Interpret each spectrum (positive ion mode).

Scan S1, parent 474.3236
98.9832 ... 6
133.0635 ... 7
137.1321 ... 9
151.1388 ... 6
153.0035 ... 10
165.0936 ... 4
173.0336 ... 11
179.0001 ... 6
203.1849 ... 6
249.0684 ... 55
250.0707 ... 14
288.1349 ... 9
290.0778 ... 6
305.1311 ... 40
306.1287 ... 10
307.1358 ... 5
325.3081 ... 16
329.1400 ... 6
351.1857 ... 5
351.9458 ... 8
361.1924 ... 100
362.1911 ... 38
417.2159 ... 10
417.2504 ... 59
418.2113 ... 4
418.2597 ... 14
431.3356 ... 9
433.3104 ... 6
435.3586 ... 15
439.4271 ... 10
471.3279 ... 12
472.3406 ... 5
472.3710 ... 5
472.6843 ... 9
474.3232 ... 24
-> Precursor loses C4H8 to 418.2597. Ion formula probably C28H44NO5+. This scan alone may not settle the call. It comes off at 8.4 min.

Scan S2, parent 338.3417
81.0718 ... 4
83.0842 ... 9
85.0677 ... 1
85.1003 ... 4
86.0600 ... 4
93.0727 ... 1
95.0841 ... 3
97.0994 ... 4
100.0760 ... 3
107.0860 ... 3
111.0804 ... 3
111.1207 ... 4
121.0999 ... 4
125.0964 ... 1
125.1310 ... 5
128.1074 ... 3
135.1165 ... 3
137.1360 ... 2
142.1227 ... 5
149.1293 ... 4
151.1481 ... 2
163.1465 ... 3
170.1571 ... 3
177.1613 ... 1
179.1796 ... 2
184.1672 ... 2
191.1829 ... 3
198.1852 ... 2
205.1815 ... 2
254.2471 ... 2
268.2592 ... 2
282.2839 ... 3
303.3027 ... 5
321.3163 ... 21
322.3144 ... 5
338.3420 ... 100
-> Precursor loses H2O + NH3 to 303.3027. A weak lead: FA 22:1 amide, C22H43NO, [M+H]+. This scan alone may not settle the call. Confidence 0.51. It comes off at 8.4 min.

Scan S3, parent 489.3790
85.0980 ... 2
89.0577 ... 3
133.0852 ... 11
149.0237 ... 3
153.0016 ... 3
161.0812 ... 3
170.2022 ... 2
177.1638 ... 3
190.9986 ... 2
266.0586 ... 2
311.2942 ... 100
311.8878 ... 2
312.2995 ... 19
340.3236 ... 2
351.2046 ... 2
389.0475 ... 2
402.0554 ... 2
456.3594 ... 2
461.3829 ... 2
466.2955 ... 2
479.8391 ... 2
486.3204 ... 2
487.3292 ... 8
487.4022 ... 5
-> [M+H]+ of C27H52O7; a weak lead is CCCCCCCCCCCCCCCCCC(=O)OCCOCCOCCOCCC(=O)O or something close to it. Confidence 0.53. It comes off at 8.5 min.
Ranked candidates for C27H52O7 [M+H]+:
- 53% CCCCCCCCCCCCCCCCCC(=O)OCCOCCOCCOCCC(=O)O
- 47% other

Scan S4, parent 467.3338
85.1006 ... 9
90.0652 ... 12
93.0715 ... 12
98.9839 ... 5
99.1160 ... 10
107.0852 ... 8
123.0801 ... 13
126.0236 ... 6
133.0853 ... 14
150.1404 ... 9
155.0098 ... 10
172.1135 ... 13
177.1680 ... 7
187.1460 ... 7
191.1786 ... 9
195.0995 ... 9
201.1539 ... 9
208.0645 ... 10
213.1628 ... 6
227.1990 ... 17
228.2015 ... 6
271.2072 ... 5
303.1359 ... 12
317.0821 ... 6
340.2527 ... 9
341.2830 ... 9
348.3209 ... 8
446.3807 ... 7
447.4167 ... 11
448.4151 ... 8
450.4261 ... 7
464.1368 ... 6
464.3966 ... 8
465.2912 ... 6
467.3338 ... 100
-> Ion formula probably C27H47O6+. This scan alone may not settle the call. It comes off at 8.5 min.

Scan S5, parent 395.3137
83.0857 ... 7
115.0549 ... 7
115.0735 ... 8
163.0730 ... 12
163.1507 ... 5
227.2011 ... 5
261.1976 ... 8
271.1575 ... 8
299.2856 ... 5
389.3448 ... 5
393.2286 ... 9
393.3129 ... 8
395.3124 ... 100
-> Ion formula probably C24H43O4+. This scan alone may not settle the call. It comes off at 8.2 min.

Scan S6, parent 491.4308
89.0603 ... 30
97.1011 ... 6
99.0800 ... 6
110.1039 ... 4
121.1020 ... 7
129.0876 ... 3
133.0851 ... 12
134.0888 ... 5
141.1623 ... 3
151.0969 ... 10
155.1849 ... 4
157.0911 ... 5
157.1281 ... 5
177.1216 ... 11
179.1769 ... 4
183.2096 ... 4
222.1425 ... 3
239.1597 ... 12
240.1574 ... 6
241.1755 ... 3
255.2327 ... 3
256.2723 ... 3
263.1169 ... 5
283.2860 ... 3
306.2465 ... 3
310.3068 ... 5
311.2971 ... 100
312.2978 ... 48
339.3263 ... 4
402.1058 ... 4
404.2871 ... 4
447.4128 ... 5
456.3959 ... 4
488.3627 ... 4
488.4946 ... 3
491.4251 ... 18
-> Composition C28H59O6+; not identified further. This scan alone may not settle the call. Some main peaks are unassigned, so the spectrum may be mixed. It comes off at 8.5 min.

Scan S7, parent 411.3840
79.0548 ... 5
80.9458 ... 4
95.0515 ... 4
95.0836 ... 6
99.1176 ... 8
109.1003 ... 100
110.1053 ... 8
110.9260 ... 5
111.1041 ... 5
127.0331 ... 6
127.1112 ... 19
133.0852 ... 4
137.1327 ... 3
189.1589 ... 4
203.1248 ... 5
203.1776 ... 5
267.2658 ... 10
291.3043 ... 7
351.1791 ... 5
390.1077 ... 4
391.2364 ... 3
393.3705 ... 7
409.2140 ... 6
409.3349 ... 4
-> Composition C26H51O3+; not identified further. This scan alone may not settle the call. Confidence 0.97. It comes off at 8.4 min.
Ranked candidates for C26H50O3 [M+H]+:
- 13% 4-(oxolan-2-yl)butan-2-yl octadecanoate, CCCCCCCCCCCCCCCCCC(=O)OC(C)CCC1CCCO1
- 4% 6-(oxiran-2-yl)hexyl octadecanoate, CCCCCCCCCCCCCCCCCC(=O)OCCCCCCC1CO1
- 83% other

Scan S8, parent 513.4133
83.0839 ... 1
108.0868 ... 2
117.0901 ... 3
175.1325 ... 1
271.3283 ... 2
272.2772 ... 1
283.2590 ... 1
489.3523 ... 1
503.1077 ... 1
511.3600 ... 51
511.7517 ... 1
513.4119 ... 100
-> Ion formula probably C28H58NaO6+. Another ion of the same compound would help confirm this. It comes off at 8.5 min.

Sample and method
Species: Homo sapiens
MS platform: maXis
Preparation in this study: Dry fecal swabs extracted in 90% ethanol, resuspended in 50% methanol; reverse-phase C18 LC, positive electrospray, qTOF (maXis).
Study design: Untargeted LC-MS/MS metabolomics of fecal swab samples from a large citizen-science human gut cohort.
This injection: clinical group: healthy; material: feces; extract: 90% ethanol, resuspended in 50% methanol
Title: AmericanGut3K dataset
MassIVE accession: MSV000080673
